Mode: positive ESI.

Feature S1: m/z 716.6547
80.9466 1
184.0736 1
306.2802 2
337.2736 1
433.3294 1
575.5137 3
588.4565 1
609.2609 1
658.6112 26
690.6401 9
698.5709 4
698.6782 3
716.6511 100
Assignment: Tentative formulas, best first: C46H86NO4+ (63% of fragment height). Assuming C46H86NO4+: fragments: 690.6401 C44H84NO4+, 658.6112 C43H80NO3+, 433.3294 C27H45O4+, 306.2802 C20H36NO+. RT = 522 s

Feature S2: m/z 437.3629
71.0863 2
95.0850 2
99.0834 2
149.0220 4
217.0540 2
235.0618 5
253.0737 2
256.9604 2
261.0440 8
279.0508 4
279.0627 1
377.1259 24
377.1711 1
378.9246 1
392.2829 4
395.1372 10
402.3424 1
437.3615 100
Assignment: By mass alone: 95.0850 C7H11+, 71.0863 C5H11+. RT = 539 s

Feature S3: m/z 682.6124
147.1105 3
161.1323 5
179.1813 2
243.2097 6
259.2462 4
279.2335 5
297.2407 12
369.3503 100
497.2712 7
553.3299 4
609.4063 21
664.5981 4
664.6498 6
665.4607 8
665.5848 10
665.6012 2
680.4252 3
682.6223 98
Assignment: Losses from the precursor: NH3 to 665.5848. By mass alone: 161.1323 C12H17+. RT = 580 s

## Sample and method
Organism: Homo sapiens
Preparation in this study: Serum lipid extraction.
Method: LC-QTOF positive mode
Material: serum
Clinical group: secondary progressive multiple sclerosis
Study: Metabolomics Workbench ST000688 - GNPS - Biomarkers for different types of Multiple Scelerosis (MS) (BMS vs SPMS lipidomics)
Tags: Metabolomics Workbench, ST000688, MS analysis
